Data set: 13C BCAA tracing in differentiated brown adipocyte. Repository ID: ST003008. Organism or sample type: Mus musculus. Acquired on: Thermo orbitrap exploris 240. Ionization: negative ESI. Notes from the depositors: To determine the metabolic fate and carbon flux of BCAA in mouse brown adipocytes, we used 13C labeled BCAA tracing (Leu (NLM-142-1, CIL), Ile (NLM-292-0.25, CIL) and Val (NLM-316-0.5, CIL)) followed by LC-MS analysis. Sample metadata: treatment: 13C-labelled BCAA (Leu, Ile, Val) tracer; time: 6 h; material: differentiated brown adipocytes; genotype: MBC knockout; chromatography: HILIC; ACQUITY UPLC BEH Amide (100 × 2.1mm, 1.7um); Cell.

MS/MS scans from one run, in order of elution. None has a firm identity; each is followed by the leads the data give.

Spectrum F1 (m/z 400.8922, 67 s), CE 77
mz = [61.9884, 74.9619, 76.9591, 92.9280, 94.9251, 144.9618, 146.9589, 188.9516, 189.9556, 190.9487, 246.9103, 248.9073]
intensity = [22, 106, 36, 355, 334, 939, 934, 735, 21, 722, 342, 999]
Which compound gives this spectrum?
Likely inorganic or metal-containing ion. (p = 0.80)

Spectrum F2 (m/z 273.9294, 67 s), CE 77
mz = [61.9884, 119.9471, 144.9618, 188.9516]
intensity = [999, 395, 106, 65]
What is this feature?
Likely inorganic or metal-containing ion. (p = 0.80)

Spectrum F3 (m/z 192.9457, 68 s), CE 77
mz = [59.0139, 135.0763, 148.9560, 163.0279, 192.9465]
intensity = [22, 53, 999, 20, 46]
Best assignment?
Likely inorganic or metal-containing ion. A better scan would help confirm this. (p = 0.78)

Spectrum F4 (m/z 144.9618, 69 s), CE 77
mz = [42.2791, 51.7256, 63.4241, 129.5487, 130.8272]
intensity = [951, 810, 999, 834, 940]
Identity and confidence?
Composition C6H3Cl2-; not identified further. May be an in-source fragment. Some main peaks are unassigned, so the spectrum may be mixed.

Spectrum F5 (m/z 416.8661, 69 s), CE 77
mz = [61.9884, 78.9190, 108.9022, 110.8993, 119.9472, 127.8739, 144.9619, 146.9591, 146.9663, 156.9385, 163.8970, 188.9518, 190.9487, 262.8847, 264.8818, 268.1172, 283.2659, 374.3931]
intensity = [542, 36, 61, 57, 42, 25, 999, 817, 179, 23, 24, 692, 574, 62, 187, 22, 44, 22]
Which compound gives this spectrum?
Likely inorganic or metal-containing ion. (p = 0.80)

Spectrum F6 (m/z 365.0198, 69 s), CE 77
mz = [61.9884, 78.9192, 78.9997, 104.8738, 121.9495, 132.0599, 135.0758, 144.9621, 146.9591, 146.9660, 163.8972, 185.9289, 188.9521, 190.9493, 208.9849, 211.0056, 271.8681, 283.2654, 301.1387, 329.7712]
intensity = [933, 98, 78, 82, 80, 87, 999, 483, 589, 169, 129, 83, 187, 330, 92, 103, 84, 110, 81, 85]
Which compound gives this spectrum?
Likely inorganic or metal-containing ion. A better scan would help confirm this. (p = 0.78)

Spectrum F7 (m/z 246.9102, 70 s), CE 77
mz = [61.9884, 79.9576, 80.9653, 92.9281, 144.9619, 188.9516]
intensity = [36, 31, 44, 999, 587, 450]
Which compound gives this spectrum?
Likely inorganic or metal-containing ion. (p = 0.80)

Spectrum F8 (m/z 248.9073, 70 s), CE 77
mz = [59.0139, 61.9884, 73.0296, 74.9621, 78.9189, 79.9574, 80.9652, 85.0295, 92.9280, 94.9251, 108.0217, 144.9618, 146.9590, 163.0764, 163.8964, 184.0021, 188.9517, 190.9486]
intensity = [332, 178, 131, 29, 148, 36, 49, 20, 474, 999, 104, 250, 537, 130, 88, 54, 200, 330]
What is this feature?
Likely inorganic or metal-containing ion. (p = 0.80)
